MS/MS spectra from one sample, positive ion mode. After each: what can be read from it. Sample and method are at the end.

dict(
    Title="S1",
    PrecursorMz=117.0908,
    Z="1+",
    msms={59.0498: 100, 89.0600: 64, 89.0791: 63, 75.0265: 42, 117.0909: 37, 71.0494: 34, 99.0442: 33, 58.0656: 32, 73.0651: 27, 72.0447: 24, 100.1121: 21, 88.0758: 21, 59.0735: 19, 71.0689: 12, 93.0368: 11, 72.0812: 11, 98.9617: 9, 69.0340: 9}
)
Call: Ion formula C6H13O2+; adduct and structure open. Much of the strong signal is not assigned to this ion. Observed at 33 s.

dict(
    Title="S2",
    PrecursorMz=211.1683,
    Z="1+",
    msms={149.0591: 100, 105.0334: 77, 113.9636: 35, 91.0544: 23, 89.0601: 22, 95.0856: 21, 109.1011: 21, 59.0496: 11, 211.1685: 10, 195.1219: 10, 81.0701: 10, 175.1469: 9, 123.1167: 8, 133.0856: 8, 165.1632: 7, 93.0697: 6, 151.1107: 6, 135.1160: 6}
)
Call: Ion C13H23O2+, likely [M+H]+ of C13H22O2; structure open. Observed at 43 s.

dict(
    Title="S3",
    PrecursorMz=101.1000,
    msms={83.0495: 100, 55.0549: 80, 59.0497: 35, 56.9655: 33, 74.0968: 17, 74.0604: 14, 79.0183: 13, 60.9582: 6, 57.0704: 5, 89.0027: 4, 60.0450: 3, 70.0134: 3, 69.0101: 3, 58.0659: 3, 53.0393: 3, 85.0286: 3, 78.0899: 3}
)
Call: Unassigned. Observed at 41 s.

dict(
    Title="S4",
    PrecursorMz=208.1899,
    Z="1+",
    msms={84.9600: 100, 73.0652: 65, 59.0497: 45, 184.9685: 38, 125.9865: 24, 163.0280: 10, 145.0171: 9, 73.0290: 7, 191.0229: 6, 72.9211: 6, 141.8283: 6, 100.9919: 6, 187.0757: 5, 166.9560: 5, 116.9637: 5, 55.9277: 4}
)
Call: Ion formula probably C10H26NO3+. A better scan would help confirm this. Much of the strong signal is not assigned to this ion. Observed at 36 s.

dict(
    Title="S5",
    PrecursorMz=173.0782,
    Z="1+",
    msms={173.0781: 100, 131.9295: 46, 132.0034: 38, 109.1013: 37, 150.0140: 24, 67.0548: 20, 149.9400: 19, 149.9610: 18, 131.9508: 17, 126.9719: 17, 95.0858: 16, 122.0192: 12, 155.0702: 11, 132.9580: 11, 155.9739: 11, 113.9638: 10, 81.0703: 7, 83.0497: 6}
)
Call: Ion formula C6H14NaO4+; adduct and structure open. This ion alone may not settle the call. Much of the strong signal is not assigned to this ion. Observed at 33 s.

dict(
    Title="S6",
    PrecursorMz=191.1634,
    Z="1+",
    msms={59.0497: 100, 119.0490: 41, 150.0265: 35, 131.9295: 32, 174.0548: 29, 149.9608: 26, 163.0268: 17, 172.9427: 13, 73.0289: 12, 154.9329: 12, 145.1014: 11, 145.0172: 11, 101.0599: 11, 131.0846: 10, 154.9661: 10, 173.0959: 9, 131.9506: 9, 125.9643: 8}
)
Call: Ion C10H23O3+, likely [M+H]+ of C10H22O3; structure open. Much of the strong signal is not assigned to this ion. Observed at 38 s.

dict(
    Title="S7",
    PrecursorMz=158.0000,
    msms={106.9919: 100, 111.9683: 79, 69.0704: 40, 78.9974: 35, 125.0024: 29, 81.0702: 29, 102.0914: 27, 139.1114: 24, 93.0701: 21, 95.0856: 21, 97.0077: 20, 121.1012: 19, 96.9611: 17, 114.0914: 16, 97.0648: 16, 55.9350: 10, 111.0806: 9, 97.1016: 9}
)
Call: Unassigned. Observed at 40 s.

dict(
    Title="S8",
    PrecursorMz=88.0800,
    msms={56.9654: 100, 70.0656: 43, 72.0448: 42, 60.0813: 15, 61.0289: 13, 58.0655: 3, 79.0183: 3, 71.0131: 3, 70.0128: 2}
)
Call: Unknown. Observed at 31 s.

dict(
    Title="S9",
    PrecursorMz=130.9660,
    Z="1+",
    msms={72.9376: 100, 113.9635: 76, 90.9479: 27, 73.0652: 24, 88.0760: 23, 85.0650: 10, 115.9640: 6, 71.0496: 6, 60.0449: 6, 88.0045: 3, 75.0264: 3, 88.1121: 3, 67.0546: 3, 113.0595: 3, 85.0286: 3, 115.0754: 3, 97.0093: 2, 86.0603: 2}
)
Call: Likely iron adduct ion: FeC2H5NO2+. Observed at 38 s.

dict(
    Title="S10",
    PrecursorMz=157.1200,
    msms={106.9921: 100, 111.9685: 90, 69.0705: (70, "C5H9+ (loss of C4H8O2)"), 97.0650: (43, "C6H9O+ (loss of C3H8O)"), 139.1114: (42, "C9H15O+ (loss of H2O)"), 93.0703: (37, "C7H9+ (loss of C2H8O2)"), 111.0806: (36, "C7H11O+ (loss of C2H6O)"), 78.9976: 35, 121.1014: (32, "C9H13+ (loss of 2 H2O)"), 125.0023: 31, 95.0861: (30, "C7H11+ (loss of C2H6O2)"), 81.0704: (28, "C6H9+ (loss of C3H8O2)"), 97.1015: (26, "C7H13+ (loss of C2H4O2)"), 115.9641: 23, 139.0754: 21, 55.0548: (20, "C4H7+"), 102.0915: 17, 56.9654: 17}
)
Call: Ion formula C9H17O2+; adduct and structure open. Observed at 40 s.

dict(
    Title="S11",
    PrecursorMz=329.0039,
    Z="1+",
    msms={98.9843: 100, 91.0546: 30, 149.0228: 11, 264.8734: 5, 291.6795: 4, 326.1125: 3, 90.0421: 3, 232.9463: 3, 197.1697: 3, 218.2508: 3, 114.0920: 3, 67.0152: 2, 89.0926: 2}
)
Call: Reads as inorganic or metal-containing ion. A better scan would help confirm this. Observed at 41 s.

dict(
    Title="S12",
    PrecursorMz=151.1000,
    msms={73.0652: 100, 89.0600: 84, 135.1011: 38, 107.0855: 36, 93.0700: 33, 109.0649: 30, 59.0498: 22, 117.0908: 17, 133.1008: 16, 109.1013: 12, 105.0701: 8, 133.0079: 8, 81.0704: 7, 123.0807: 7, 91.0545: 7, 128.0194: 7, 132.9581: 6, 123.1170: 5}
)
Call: Low-mass fragments fit 123.0807 C8H11O+, 109.1013 C8H13+, 109.0649 C7H9O+, 107.0855 C8H11+, 105.0701 C8H9+, 93.0700 C7H9+, 91.0545 C7H7+, 81.0704 C6H9+. Observed at 42 s.

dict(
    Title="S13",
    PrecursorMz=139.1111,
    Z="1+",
    msms={84.9600: 100, 83.0495: (48, "C5H7O+ (loss of C4H8)"), 139.1113: (42, "C9H15O+ (precursor)"), 93.0701: (34, "C7H9+ (loss of C2H6O)"), 121.1010: (30, "C9H13+ (loss of H2O)"), 56.9655: 25, 69.0704: (20, "C5H9+ (loss of C4H6O)"), 121.0281: 18, 97.0650: (17, "C6H9O+ (loss of C3H6)"), 81.0701: (13, "C6H9+ (loss of C3H6O)"), 95.0859: (12, "C7H11+ (loss of C2H4O)"), 79.0546: (10, "C6H7+ (loss of C3H8O)"), 102.9704: 9, 116.9719: 7, 98.9616: 7, 67.0546: 3, 121.0649: 3, 69.0340: 3}
)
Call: Ion formula C9H15O+; adduct and structure open. Observed at 35 s.
Possible structures for C9H14O [M+H]+ (probability): Trans,cis-2,6-Nonadienal, CCC=CCCC=CC=O 0.08; 7-methyloct-6-en-1-yn-3-ol, C#CC(O)CCC=C(C)C 0.05; CC(C)C1C=CC(=O)CC1 0.05; something else 0.82

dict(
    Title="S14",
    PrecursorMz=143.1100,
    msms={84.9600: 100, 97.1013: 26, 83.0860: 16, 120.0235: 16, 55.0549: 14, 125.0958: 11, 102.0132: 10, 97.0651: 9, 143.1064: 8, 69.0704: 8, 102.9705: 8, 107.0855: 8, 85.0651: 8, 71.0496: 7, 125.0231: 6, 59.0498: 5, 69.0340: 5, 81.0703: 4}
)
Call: Not annotated. Observed at 41 s.

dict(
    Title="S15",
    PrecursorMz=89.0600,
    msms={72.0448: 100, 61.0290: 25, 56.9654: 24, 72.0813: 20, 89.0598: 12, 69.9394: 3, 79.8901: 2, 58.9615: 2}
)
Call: Ion formula C4H9O2+; adduct and structure open. A better scan would help confirm this. Much of the strong signal is not assigned to this ion. Observed at 38 s.

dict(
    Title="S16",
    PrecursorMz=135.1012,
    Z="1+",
    msms={73.0653: (100, "C4H9O+ (*CCOCC)"), 89.0600: (18, "C4H9O2+ (loss of C2H6O)"), 59.0499: (5, "C3H7O+ (loss of C3H8O2)"), 107.0495: 4, 74.0687: 3, 117.0913: 3, 95.0494: 3}
)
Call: Likely 2-(2-Ethoxyethoxy)ethanol, CCOCCOCCO (C6H14O3, [M+H]+). Likely class: Organooxygen compounds. Observed at 33 s.
Possible structures for C6H14O3 [M+H]+ (probability): 2-(2-Ethoxyethoxy)ethanol, CCOCCOCCO 0.80; something else 0.20

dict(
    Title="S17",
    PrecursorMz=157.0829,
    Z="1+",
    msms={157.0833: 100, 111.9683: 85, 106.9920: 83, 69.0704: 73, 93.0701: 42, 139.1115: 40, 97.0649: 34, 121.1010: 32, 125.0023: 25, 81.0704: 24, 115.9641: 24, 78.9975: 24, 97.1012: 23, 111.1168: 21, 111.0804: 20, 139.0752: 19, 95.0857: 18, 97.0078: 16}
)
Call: Ion formula probably C6H14NaO3+. This ion alone may not settle the call. Much of the strong signal is not assigned to this ion. Observed at 44 s.

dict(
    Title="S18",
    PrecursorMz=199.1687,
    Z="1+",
    msms={69.0704: (100, "C5H9+"), 111.1169: (49, "C8H15+ (loss of C4H8O2)"), 74.0969: 21, 96.9612: 16, 128.9507: 16, 114.9716: 13, 135.9449: 12, 83.0858: (9, "C6H11+"), 106.9921: 8, 158.9608: 8, 55.0548: (7, "C4H7+"), 81.0703: (6, "C6H9+"), 95.0858: (6, "C7H11+"), 121.1012: (6, "C9H13+ (loss of C3H10O2)"), 158.0025: 6, 149.0230: 5, 113.9638: 5, 100.0759: 5}
)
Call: Ion C12H23O2+, likely [M+H]+ of C12H22O2; structure open. Observed at 46 s.

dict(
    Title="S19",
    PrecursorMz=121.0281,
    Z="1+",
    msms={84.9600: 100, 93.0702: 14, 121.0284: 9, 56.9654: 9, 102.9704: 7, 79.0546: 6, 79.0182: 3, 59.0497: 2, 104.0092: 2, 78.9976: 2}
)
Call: Likely calcium adduct ion: CaCH9N2O2+. Observed at 38 s.

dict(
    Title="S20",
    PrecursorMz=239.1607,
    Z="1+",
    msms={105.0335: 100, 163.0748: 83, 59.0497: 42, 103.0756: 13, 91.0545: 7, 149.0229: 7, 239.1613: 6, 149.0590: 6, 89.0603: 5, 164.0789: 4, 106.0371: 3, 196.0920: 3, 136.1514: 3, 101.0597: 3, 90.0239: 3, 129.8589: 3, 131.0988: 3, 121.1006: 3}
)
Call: Ion formula probably C12H24NaO3+. This ion alone may not settle the call. Observed at 37 s.

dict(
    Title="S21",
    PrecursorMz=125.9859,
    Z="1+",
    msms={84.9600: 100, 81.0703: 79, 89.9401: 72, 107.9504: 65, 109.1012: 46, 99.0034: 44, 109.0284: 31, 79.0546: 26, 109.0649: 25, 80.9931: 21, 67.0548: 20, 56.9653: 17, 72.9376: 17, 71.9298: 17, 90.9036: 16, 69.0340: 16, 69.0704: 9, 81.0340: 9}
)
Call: Reads as inorganic or metal-containing ion. A better scan would help confirm this. Observed at 33 s.

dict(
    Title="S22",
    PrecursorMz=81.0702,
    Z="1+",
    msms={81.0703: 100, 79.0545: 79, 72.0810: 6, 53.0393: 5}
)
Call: Ion formula C6H9+; adduct and structure open. A better scan would help confirm this. Observed at 40 s.

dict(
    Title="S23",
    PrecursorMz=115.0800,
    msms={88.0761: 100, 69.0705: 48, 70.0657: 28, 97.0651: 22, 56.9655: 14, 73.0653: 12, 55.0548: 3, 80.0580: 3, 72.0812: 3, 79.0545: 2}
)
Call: Unknown. Observed at 41 s.

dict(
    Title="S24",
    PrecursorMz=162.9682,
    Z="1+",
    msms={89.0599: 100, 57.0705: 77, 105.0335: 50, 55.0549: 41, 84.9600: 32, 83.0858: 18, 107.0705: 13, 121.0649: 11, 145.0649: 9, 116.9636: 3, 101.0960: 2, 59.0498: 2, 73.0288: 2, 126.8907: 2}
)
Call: No confident match or formula. Observed at 38 s.

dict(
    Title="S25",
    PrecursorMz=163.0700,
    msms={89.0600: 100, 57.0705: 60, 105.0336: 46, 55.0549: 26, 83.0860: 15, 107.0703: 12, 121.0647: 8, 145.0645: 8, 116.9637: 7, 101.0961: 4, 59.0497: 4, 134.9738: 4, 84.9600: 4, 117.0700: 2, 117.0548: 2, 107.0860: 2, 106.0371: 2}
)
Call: Low-mass fragments fit 107.0703 C4H11O3+, 89.0600 C4H9O2+. Possible markers: 89.0600 (polyethylene glycol unit). Observed at 42 s.

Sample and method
The study covers: Bacteria, Fungi
Acquired on: Q Exactive Plus
Preparation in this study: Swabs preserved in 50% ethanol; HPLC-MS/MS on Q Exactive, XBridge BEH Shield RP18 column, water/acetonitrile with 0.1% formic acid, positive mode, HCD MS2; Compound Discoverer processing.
Material: building material coupon swab
Setting: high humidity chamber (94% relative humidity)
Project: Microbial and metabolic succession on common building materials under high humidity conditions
Keywords: metabolomics, built environment
